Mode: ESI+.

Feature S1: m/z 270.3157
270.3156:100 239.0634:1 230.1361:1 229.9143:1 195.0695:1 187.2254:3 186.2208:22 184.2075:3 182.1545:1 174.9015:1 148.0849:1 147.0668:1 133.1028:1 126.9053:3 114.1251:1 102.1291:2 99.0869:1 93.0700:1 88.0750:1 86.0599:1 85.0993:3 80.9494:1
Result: Composition C18H40N+; not identified further. A better scan would help confirm this. Confidence 0.98. Eluted at 320 s.
Fragment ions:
m/z 186.2208 C12H28N+ loss of C6H12
m/z 270.3156 C18H40N+ (precursor)

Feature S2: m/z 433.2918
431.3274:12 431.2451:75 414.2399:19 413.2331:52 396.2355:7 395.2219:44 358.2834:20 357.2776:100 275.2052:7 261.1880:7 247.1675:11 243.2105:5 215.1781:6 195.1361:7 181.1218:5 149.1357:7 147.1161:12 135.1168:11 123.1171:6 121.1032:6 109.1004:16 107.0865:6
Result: Composition C24H42NaO5+; not identified further. Another ion of the same compound would help confirm this. Much of the strong signal is not assigned to this ion. Eluted at 354 s.

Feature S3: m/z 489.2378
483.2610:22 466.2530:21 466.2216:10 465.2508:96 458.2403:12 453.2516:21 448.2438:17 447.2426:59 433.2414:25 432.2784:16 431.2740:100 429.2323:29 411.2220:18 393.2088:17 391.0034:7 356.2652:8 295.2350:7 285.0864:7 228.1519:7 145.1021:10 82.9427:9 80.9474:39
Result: Small ions: 145.1021 C11H13+. Eluted at 295 s.

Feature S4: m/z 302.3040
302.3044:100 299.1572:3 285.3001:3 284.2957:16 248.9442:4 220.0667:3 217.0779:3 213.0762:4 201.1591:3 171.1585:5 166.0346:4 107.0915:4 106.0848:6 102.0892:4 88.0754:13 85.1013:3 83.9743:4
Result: Composition C18H40NO2+; not identified further. A better scan would help confirm this. Eluted at 301 s.

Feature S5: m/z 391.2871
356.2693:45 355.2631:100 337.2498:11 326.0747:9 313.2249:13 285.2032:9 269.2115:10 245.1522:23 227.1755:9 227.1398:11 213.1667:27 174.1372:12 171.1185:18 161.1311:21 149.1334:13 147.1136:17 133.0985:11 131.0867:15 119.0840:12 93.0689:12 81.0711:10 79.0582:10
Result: Composition C24H39O4+; not identified further. A better scan would help confirm this. Confidence 0.96. Eluted at 285 s.
Fragment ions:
m/z 93.0689 C7H9+
m/z 149.1334 C11H17+
m/z 245.1522 C16H21O2+
m/z 269.2115 C16H29O3+
m/z 355.2631 C24H35O2+ loss of 2 H2O

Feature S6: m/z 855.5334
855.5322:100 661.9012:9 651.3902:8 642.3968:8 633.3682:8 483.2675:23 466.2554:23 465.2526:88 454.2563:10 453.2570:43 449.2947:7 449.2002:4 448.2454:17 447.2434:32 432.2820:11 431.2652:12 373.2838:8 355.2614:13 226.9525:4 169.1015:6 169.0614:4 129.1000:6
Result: Ion formula probably C48H80KO10+. Another ion of the same compound would help confirm this. Confidence 0.51. Eluted at 294 s.
Fragment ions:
m/z 169.1015 C13H13+
m/z 431.2652 C22H39O8+
m/z 432.2820 C33H36+•
m/z 447.2434 C31H36K+
m/z 454.2563 C24H38O8+•
m/z 465.2526 C31H38KO+
m/z 651.3902 C34H60KO9+
m/z 855.5322 C48H80KO10+ (precursor)

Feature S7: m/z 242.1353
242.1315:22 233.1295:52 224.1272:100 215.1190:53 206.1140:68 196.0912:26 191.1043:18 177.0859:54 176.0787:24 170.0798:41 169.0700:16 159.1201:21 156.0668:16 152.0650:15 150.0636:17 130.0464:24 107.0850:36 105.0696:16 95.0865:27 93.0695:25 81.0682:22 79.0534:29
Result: Precursor loses 2 H2O to 206.1140. Eluted at 290 s.

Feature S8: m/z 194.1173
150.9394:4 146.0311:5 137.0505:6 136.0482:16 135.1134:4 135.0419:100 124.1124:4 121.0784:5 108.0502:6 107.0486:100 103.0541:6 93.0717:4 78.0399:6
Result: Composition C11H16NO2+; not identified further. A better scan would help confirm this. Much of the strong signal is not assigned to this ion. Eluted at 360 s.

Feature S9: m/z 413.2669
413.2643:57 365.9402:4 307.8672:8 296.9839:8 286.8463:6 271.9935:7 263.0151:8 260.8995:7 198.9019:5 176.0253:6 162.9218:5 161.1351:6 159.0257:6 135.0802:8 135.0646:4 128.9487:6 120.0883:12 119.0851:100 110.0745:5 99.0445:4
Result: Tentatively 7alpha-hydroxy-3-oxo-5beta-cholan-24-oate, CC(CCC(=O)O)C1CCC2C3C(O)CC4CC(=O)CCC4(C)C3CCC12C or a related isomer (C24H38O4, [M+Na]+). A better scan would help confirm this. Confidence 0.53. Eluted at 334 s.
Candidates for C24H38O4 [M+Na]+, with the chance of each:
7alpha-hydroxy-3-oxo-5beta-cholan-24-oate, CC(CCC(=O)O)C1CCC2C3C(O)CC4CC(=O)CCC4(C)C3CCC12C (0.19)
CC(CCC(=O)O)C1CCC2C3CC(=O)C4CC(O)CCC4(C)C3CCC12C (0.12)
Apocholic acid, CC(CCC(=O)O)C1CCC2=C3CCC4CC(O)CCC4(C)C3CC(O)C21C (0.10)
3beta-Hydroxy-11-oxo-5beta-cholan-24-oic Acid, CC(CCC(=O)O)C1CCC2C3CCC4CC(O)CCC4(C)C3C(=O)CC12C (0.05)
none of these (0.54)
Fragment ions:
m/z 119.0851 C9H11+
m/z 135.0646 C5H11O4+
m/z 135.0802 C9H11O+
m/z 413.2643 C24H38NaO4+ (precursor)

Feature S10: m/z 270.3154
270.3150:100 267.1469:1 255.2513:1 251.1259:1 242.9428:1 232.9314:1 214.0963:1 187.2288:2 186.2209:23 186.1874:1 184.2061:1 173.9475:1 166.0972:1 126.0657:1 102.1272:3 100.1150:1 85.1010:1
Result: Composition C18H40N+; not identified further. A better scan would help confirm this. Confidence 0.97. Eluted at 322 s.
Fragment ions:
m/z 85.1010 C6H13+
m/z 102.1272 C6H16N+
m/z 184.2061 C12H26N+ loss of C6H14
m/z 186.2209 C12H28N+ loss of C6H12
m/z 270.3150 C18H40N+ (precursor)

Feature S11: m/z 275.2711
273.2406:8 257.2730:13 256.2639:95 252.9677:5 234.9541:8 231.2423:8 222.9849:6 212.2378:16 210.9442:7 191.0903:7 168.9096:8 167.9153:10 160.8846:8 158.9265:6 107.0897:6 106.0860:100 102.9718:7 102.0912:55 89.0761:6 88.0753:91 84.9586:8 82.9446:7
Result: Ion formula probably C15H35N2O2+. A better scan would help confirm this. Confidence 0.80. Eluted at 265 s.
Fragment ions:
m/z 88.0753 C4H10NO+
m/z 102.0912 C5H12NO+
m/z 106.0860 C4H12NO2+
m/z 212.2378 C14H30N+ loss of CH5NO2
m/z 231.2423 C13H31N2O+ loss of C2H4O

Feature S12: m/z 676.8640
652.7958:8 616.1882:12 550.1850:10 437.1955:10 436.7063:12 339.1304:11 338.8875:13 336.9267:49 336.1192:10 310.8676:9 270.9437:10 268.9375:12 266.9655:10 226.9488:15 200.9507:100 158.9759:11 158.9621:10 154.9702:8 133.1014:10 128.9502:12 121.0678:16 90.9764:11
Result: Likely inorganic or metal-containing ion. Confidence 0.65. Eluted at 378 s.

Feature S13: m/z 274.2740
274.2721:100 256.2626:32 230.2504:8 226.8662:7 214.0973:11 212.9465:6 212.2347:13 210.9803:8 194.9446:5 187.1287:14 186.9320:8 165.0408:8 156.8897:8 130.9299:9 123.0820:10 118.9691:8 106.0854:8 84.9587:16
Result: Ion formula probably C16H36NO2+. Eluted at 258 s.

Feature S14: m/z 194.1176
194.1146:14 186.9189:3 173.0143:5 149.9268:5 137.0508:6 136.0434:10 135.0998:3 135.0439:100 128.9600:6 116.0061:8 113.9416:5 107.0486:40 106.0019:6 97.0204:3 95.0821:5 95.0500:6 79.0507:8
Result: Composition C11H16NO2+; not identified further. A better scan would help confirm this. Confidence 0.98. Eluted at 243 s.
Candidates, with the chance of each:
(4-carboxyphenyl)methyl-trimethylazanium, C[N+](C)(C)Cc1ccc(C(=O)O)cc1 as [M]+ (0.13)
2-phenyl-2-(trimethylazaniumyl)acetate, C[N+](C)(C)C(C(=O)[O-])c1ccccc1 as [M+H]+ (0.03)
C[N+](C)(C)CC(=O)c1ccc(O)cc1 as [M]+ (in silico) (0.03)
none of these (0.81)
Fragment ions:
m/z 95.0500 C6H7O+ loss of C5H9NO
m/z 107.0486 C7H7O+ loss of C4H9NO
m/z 135.0439 C8H7O2+ loss of C3H9N

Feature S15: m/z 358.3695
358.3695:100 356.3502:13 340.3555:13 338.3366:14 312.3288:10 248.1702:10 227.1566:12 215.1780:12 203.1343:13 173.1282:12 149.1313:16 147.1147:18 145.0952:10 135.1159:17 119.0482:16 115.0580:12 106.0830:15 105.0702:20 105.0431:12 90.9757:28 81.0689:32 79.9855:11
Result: Ion formula probably C22H48NO2+. A better scan would help confirm this. Eluted at 375 s.

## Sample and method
Instrument: maXis
Method: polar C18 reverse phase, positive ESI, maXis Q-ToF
Run type: medium control
Strain: Clostridium sp. 7_2_43FAA
Time: 72 h anaerobic incubation
Medium: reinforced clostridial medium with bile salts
Extract: methanol
Data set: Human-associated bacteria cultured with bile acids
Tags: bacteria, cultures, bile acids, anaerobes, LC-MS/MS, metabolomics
